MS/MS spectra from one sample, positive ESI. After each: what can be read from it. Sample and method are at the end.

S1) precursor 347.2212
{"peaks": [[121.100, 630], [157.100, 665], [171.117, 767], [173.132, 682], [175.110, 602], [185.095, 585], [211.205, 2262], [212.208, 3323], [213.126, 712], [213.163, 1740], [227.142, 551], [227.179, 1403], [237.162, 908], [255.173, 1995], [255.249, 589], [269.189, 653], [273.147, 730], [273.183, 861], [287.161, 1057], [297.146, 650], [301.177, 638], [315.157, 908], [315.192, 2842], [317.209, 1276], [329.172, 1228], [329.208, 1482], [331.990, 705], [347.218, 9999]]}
C21H31O4+; most likely C21H30O4 as [M+H]+. No structure assigned. Estimated probability 0.72. Retention time: 8.5 min.
Ranked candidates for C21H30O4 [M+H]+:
C=C1CC23CC1CCC2C1(C(=O)OC)CCCC(C)C1C3C(=O)OC (7%)
COC(=O)CC1CCC2C3=CC=CC3(C)CCC2C1(C)CC(=O)OC (5%)
COC(=O)CC1(C)CCCC2(C)C3Cc4occc4CC3CCC12O (3%)
something else (85%)
Peak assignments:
121.100 = C9H13+
157.100 = C12H13+
171.117 = C13H15+
173.132 = C13H17+
175.110 = C12H15O+
185.095 = C13H13O+
211.205 = C14H27O+
213.126 = C15H17O+
213.163 = C16H21+
227.142 = C16H19O+
227.179 = C17H23+
237.162 = C18H21+
255.173 = C18H23O+
269.189 = C19H25O+
273.147 = C17H21O3+
273.183 = C18H25O2+
317.209 = C20H29O3+
347.218 = C21H31O4+ precursor

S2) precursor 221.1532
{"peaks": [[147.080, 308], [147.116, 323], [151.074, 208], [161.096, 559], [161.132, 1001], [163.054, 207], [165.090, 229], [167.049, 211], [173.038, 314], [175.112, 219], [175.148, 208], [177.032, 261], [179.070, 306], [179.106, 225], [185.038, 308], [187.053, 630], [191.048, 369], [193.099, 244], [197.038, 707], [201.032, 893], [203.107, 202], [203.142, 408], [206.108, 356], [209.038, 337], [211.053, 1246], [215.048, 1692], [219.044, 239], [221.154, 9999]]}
C14H21O2+; most likely C14H20O2 as [M+H]+. No structure assigned. Retention time: 8.5 min.

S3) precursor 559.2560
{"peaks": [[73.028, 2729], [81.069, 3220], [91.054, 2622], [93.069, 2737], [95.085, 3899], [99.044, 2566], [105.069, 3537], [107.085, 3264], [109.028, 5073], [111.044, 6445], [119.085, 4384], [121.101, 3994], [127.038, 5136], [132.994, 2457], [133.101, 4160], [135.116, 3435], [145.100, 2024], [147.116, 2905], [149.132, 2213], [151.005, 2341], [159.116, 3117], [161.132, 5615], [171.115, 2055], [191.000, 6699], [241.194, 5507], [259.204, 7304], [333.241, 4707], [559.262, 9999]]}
Formula candidates: C27H43O10S+, score 0.70. Under C27H43O10S+: fragment formulas: 333.241 C21H33O3+, 259.204 C18H27O+, 241.194 C18H25+, 191.000 C6H7O5S+, 171.115 C13H15+, 161.132 C12H17+, 159.116 C12H15+, 151.005 C4H7O4S+, 149.132 C11H17+, 147.116 C11H15+, 145.100 C11H13+, 135.116 C10H15+, 133.101 C10H13+, 132.994 C4H5O3S+, 127.038 C6H7O3+, 121.101 C9H13+, 119.085 C9H11+, 111.044 C6H7O2+, 109.028 C6H5O2+, 107.085 C8H11+, 105.069 C8H9+, 99.044 C5H7O2+, 95.085 C7H11+, 93.069 C7H9+, 91.054 C7H7+, 81.069 C6H9+, 73.028 C3H5O2+. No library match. Retention time: 8.5 min.

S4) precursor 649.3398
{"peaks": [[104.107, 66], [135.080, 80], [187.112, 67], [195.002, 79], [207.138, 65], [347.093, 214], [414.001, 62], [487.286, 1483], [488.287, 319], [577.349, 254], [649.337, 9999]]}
C29H54NaO14+; most likely C29H54O14 as [M+Na]+. No structure assigned. Estimated probability 0.96. Retention time: 8.5 min.
Peak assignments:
135.080 = C9H11O+
207.138 = C13H19O2+
347.093 = C12H20NaO10+
487.286 = C23H44NaO9+
649.337 = C29H54NaO14+ precursor

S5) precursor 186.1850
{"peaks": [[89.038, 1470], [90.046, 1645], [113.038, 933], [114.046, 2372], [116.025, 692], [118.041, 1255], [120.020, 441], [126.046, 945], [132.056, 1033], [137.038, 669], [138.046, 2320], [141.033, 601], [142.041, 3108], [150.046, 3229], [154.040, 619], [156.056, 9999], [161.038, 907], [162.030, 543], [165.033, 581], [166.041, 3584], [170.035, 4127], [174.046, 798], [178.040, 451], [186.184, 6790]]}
Formula: undetermined. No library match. Retention time: 8.6 min.

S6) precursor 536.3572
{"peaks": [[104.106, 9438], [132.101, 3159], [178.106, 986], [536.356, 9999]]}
Tentatively LDGCC 20:5, CCC=CCC=CCC=CCC=CCC=CCCCC(=O)OCC(O)COC(OCC[N+](C)(C)C)C(=O)[O-] or a related isomer (C30H49NO7, [M+H]+). This scan alone may not settle the call. Estimated probability 0.53. Retention time: 8.7 min.
Peak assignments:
104.106 = C5H14NO+
132.101 = C6H14NO2+
178.106 = C7H16NO4+
536.356 = C30H50NO7+ precursor

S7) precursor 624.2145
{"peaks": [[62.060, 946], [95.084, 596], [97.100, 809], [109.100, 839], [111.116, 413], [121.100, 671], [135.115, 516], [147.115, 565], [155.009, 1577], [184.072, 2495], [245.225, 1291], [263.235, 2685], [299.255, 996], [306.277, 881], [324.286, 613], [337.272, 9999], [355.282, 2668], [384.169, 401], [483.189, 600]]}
Low-mass fragments fit 109.100 C8H13+, 62.060 C2H8NO+. Formula: undetermined. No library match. Retention time: 8.7 min.

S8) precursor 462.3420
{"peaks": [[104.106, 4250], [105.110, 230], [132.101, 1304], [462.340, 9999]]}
Tentatively LDGCC 14:0, CCCCCCCCCCCCCC(=O)OCC(O)COC(OCC[N+](C)(C)C)C(=O)[O-] or a related isomer (C24H47NO7, [M+H]+). Estimated probability 0.63. Retention time: 8.7 min.
Ranked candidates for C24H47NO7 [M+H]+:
LDGCC 14:0, CCCCCCCCCCCCCC(=O)OCC(O)COC(OCC[N+](C)(C)C)C(=O)[O-] (63%)
something else (37%)
Peak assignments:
104.106 = C5H14NO+
132.101 = C6H14NO2+
462.340 = C24H48NO7+ precursor

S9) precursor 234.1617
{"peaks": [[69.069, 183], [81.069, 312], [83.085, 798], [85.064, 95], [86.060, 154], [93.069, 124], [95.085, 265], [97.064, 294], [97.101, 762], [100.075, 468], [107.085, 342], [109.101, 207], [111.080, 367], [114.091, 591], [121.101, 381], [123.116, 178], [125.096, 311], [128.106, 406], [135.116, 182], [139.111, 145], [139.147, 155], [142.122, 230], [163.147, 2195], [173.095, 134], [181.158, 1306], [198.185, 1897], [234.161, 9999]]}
Best ion formula, uncertain: C12H25ClNO+. Estimated probability 0.79. Retention time: 8.7 min.
Peak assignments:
69.069 = C5H9+
81.069 = C6H9+
83.085 = C6H11+
85.064 = C5H9O+
86.060 = C4H8NO+
93.069 = C7H9+
95.085 = C7H11+
97.064 = C6H9O+
97.101 = C7H13+
100.075 = C5H10NO+
107.085 = C8H11+
109.101 = C8H13+
111.080 = C7H11O+
114.091 = C6H12NO+
121.101 = C9H13+
123.116 = C9H15+
125.096 = C8H13O+
128.106 = C7H14NO+
139.147 = C10H19+
142.122 = C8H16NO+
198.185 = C12H24NO+
234.161 = C12H25ClNO+ precursor

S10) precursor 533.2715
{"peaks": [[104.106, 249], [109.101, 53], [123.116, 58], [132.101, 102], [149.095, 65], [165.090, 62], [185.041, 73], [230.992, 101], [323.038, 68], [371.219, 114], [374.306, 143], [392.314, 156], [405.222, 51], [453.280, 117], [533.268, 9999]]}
Low-mass fragments fit 165.090 C10H13O2+, 149.095 C10H13O+, 132.101 C6H14NO2+, 123.116 C9H15+, 109.101 C8H13+, 104.106 C5H14NO+. Often a marker: 104.106 (choline); isomers are possible. Formula: undetermined. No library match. Retention time: 8.7 min.

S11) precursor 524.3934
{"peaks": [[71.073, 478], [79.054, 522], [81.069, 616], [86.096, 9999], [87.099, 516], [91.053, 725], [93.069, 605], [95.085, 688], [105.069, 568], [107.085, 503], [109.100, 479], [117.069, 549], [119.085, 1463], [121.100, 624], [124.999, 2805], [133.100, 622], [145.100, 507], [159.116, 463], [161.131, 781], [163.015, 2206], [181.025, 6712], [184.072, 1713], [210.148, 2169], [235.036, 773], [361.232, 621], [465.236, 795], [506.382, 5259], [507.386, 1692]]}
Best ion formula, uncertain: C30H54NO6+. This scan alone may not settle the call. Estimated probability 0.88. Retention time: 8.7 min.
Peak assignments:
79.054 = C6H7+
81.069 = C6H9+
86.096 = C5H12N+
91.053 = C7H7+
93.069 = C7H9+
95.085 = C7H11+
105.069 = C8H9+
107.085 = C8H11+
109.100 = C8H13+
117.069 = C9H9+
119.085 = C9H11+
121.100 = C9H13+
133.100 = C10H13+
145.100 = C11H13+
159.116 = C12H15+
161.131 = C12H17+
184.072 = C9H12O4+•
210.148 = C12H20NO2+
506.382 = C30H52NO5+

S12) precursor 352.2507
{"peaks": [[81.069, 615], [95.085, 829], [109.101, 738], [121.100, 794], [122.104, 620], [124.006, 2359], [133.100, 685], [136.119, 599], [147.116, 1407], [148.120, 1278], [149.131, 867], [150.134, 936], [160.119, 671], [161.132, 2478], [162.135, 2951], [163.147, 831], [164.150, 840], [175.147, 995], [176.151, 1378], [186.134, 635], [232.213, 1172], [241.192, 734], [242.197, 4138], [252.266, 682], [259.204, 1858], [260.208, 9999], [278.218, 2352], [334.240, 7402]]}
Precursor loses H2O to 334.240. Low-mass fragments fit 163.147 C12H19+, 161.132 C12H17+, 149.131 C11H17+, 147.116 C11H15+, 133.100 C10H13+, 121.100 C9H13+, 109.101 C8H13+, 95.085 C7H11+, 81.069 C6H9+. Formula: undetermined. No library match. Retention time: 8.7 min.

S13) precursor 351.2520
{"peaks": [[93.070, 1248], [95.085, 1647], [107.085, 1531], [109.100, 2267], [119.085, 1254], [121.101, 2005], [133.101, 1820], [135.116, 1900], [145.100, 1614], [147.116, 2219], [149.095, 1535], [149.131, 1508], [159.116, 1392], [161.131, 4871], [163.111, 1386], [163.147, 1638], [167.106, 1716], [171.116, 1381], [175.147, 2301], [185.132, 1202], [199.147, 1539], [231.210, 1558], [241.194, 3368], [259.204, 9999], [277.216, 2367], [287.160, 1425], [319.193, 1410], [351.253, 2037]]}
Probably MG 18:4, C21H34O4, as [M+H]+. Estimated probability 0.70. Retention time: 8.8 min.
Peak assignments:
93.070 = C7H9+
95.085 = C7H11+
107.085 = C8H11+
109.100 = C8H13+
119.085 = C9H11+
121.101 = C9H13+
133.101 = C10H13+
135.116 = C10H15+
145.100 = C11H13+
147.116 = C11H15+
149.095 = C10H13O+
149.131 = C11H17+
159.116 = C12H15+
161.131 = C12H17+
163.111 = C11H15O+
163.147 = C12H19+
167.106 = C10H15O2+
171.116 = C13H15+
175.147 = C13H19+
185.132 = C14H17+
231.210 = C17H27+
241.194 = C18H25+
259.204 = C18H27O+
277.216 = C18H29O2+
351.253 = C21H35O4+ precursor

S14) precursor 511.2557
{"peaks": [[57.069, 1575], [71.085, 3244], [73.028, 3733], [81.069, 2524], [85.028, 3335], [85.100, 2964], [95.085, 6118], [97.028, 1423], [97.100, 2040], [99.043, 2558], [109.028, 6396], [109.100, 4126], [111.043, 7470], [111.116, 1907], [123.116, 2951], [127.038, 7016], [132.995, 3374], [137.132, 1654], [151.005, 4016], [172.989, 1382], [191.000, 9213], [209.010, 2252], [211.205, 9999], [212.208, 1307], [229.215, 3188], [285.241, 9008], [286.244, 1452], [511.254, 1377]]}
A weak lead: SQMG 14:0, C23H44O11S, [M+H-H2O]+. Estimated probability 0.51. Retention time: 8.8 min.
Peak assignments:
57.069 = C4H9+
71.085 = C5H11+
73.028 = C3H5O2+
81.069 = C6H9+
85.028 = C4H5O2+
85.100 = C6H13+
95.085 = C7H11+
97.028 = C5H5O2+
97.100 = C7H13+
99.043 = C5H7O2+
109.028 = C6H5O2+
109.100 = C8H13+
111.043 = C6H7O2+
111.116 = C8H15+
123.116 = C9H15+
127.038 = C6H7O3+
132.995 = C4H5O3S+
137.132 = C10H17+
151.005 = C4H7O4S+
172.989 = C6H5O4S+
191.000 = C6H7O5S+
209.010 = C6H9O6S+
211.205 = C14H27O+
229.215 = C14H29O2+
285.241 = C17H33O3+
511.254 = C23H43O10S+ precursor

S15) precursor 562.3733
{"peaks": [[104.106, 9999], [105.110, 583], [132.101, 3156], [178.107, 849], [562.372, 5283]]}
Tentatively LDGCC 22:6, CCC=CCC=CCC=CCC=CCC=CCC=CCCC(=O)OCC(O)COC(OCC[N+](C)(C)C)C(=O)[O-] or a related isomer (C32H51NO7, [M+H]+). Estimated probability 0.66. Retention time: 8.9 min.
Ranked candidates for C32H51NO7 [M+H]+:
LDGCC 22:6, CCC=CCC=CCC=CCC=CCC=CCC=CCCC(=O)OCC(O)COC(OCC[N+](C)(C)C)C(=O)[O-] (66%)
CCC=CCC=CCC=CCC=CCC=CCC=CCCC(=O)OC(CO)COC(OCC[N+](C)(C)C)C(=O)[O-] (in silico) (3%)
something else (31%)
Peak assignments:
104.106 = C5H14NO+
132.101 = C6H14NO2+
178.107 = C7H16NO4+
562.372 = C32H52NO7+ precursor

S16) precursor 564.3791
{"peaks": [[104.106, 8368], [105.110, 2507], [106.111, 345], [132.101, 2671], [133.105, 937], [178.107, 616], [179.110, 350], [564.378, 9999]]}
Low-mass fragments fit 132.101 C6H14NO2+, 104.106 C5H14NO+. Often a marker: 104.106 (choline); isomers are possible. Formula candidates: C34H50N3O4+, score 0.17. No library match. Retention time: 8.9 min.

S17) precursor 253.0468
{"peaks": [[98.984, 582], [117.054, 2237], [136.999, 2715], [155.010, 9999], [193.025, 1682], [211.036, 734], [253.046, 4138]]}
Precursor loses C2H4O2 to 193.025. Formula candidates: C8H14O7P+, score 0.56; C13H10NaO4+, score 0.31; C10H14KO5+, score 0.10. If right, neutral C8H13O7P, [M+H]+. Under C8H14O7P+: main product ions: 211.036 C6H12O6P+, 193.025 C6H10O5P+, 155.010 C3H8O5P+, 136.999 C3H6O4P+, 117.054 C5H9O3+, 98.984 H4O4P+. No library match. Retention time: 9.0 min.

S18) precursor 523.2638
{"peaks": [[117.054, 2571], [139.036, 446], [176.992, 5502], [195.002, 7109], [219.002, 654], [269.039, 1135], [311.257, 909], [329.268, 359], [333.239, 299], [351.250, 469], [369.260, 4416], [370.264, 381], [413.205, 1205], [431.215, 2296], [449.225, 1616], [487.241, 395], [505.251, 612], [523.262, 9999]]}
A weak lead: LPG 16:0;O, C22H45O10P, [M+Na]+. Estimated probability 0.78. Retention time: 9.0 min.
Peak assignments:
117.054 = C5H9O3+
139.036 = C5H8NaO3+
176.992 = C3H7NaO5P+
195.002 = C3H9NaO6P+
219.002 = C5H9NaO6P+
269.039 = C6H15NaO8P+
311.257 = C19H35O3+
351.250 = C19H36NaO4+
369.260 = C19H38NaO5+
431.215 = C19H37NaO7P+
449.225 = C19H39NaO8P+
505.251 = C22H43NaO9P+
523.262 = C22H45NaO10P+ precursor

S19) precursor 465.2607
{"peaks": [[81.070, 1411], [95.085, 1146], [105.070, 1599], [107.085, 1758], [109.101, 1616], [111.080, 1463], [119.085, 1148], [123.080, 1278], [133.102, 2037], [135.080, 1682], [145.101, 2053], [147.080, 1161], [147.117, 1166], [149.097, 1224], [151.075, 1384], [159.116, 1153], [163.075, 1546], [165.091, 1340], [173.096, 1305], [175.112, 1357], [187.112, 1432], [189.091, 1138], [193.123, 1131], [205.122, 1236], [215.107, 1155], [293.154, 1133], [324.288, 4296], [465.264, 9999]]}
Low-mass fragments fit 159.116 C12H15+, 145.101 C11H13+, 135.080 C9H11O+, 123.080 C8H11O+, 119.085 C9H11+, 111.080 C7H11O+, 107.085 C8H11+, 105.070 C8H9+, 95.085 C7H11+, 81.070 C6H9+. Formula: undetermined. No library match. Retention time: 9.0 min.

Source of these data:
Source given for the study: environmental samples
Instrument: LTQ Orbitrap Elite
Material: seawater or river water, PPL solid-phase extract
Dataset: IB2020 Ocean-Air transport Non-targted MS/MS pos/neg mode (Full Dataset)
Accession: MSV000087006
